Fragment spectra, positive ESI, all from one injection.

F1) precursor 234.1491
160.1122 : 17 = C11H14N+
219.1257 : 18 = C13H17NO2+•
234.1490 : 100 = precursor
Annotation: The ion is C14H20NO2+. This scan alone may not settle the call. Confidence 0.97. tR 118 s.

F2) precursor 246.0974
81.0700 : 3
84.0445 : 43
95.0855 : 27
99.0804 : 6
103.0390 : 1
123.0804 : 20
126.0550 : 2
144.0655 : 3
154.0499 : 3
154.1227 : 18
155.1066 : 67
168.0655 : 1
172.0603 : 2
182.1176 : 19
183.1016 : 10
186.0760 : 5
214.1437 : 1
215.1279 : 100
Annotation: Losses from the precursor: C6H10O5 to 84.0445. Small ions: 99.0804 C6H11O+, 84.0445 C4H6NO+. Formula: undetermined. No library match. tR 112 s.

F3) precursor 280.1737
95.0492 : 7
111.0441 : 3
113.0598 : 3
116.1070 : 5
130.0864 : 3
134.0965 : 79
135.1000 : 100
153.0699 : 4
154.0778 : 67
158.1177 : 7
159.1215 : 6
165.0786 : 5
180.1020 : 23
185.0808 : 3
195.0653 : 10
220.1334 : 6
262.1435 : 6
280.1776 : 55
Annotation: Small ions: 158.1177 C8H16NO2+, 134.0965 C9H12N+, 116.1070 C6H14NO+, 95.0492 C6H7O+. Formula: undetermined. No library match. tR 106 s.

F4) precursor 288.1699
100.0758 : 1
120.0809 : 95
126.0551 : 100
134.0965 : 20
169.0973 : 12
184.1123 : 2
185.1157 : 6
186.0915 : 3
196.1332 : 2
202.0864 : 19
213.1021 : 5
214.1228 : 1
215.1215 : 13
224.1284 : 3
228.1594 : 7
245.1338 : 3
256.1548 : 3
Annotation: Small ions: 169.0973 C8H13N2O2+, 134.0965 C9H12N+, 126.0551 C6H8NO2+, 120.0809 C8H10N+. Candidate ion formulas, none certain: C16H22N3O2+ (score 0.26, explains 79%). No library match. tR 116 s.

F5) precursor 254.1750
87.0442 : 14 = C4H7O2+
97.0286 : 3
103.0390 : 8 = C4H7O3+
105.0336 : 6 = C7H5O+
108.0809 : 3
120.0809 : 93 = C8H10N+
124.0758 : 4 = C7H10NO+
134.0965 : 10 = C9H12N+
142.0864 : 21 = C7H12NO2+
147.0653 : 100
150.0914 : 6 = C9H12NO+
158.0967 : 5 = C11H12N+
180.1384 : 46 = C11H18NO+
186.0915 : 7
218.1179 : 7
236.1291 : 3
239.1497 : 5
254.1747 : 93 = precursor
Annotation: Ion formula probably C14H24NO3+. Confidence 0.67. tR 117 s.

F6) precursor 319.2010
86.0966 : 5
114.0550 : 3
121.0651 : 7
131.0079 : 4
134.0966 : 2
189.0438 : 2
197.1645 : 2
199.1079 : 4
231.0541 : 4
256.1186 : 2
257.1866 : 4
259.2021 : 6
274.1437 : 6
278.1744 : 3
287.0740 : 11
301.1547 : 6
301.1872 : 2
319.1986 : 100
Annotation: Losses from the precursor: C2H7N to 274.1437. Small ions: 134.0966 C9H12N+, 121.0651 C8H9O+, 114.0550 C5H8NO2+, 86.0966 C5H12N+. Formula: undetermined. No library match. tR 107 s.

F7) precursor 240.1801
89.0598 : 89 = C4H9O2+
105.0336 : 8
117.0911 : 100 = C6H13O2+
120.0809 : 12
133.0860 : 48
134.0965 : 6
135.1016 : 5 = C6H15O3+
148.1122 : 10
161.1174 : 8 = C8H17O3+
164.1074 : 3
176.1071 : 10
177.1124 : 8 = C8H17O4+
178.1231 : 3
179.1281 : 6 = C8H19O4+
204.1387 : 3
222.1142 : 2
222.1488 : 8
223.1543 : 99 = C10H23O5+
Annotation: [M+NH4]+ of C10H22O5; best candidate, uncertain: 3,6,9,12-Tetraoxatetradecan-1-ol, CCOCCOCCOCCOCCO. Likely class: Organooxygen compounds. Confidence 0.67. tR 110 s.
Ranked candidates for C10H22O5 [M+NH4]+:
3,6,9,12-Tetraoxatetradecan-1-ol, CCOCCOCCOCCOCCO: 67%
none of these: 33%

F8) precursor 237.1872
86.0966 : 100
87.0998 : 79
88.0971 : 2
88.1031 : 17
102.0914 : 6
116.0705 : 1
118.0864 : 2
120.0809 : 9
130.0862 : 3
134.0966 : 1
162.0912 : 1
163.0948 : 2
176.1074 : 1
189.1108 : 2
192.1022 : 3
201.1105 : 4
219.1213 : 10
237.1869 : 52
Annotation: Formula: undetermined. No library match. tR 113 s.

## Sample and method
Species: Homo sapiens
Instrument: Q Exactive
Preparation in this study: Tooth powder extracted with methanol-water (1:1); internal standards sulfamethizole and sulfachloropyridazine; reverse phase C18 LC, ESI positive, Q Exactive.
Clinical group: no disease reported
Extract: methanol-water (1:1)
Material: tooth powder
Method: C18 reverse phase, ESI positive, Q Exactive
Project: phase2 1000 teeth
Repository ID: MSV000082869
